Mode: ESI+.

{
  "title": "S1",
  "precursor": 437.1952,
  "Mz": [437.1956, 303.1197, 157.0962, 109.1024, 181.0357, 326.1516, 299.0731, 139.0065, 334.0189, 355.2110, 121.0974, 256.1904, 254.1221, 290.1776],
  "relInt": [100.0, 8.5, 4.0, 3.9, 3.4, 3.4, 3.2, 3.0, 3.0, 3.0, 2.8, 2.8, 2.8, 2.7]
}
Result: Composition C24H30NaO6+; not identified further. A better scan would help confirm this. tR 6.2 min.

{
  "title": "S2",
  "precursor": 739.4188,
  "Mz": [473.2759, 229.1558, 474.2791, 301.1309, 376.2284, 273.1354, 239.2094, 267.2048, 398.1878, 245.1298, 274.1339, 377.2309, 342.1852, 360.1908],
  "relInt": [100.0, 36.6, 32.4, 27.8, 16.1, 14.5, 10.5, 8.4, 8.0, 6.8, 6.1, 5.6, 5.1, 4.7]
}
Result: C37H55N8O8+; most likely C37H54N8O8 as [M+H]+. No structure assigned. A better scan would help confirm this. Confidence 0.71. tR 6.0 min.

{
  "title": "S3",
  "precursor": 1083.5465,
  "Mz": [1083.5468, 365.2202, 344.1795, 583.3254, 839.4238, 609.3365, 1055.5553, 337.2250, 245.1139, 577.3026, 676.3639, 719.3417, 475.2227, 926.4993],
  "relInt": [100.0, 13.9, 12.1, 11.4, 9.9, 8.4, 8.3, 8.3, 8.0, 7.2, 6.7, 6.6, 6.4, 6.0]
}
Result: Neutral losses: CO to 1055.5553. tR 5.9 min.

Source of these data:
Sample origin: Staphylococcus aureus
MS platform: impact
Medium: CA-MHB
Time: 4.0 h
Strain: TCH1516
Method: positive polarity, MS2
Project: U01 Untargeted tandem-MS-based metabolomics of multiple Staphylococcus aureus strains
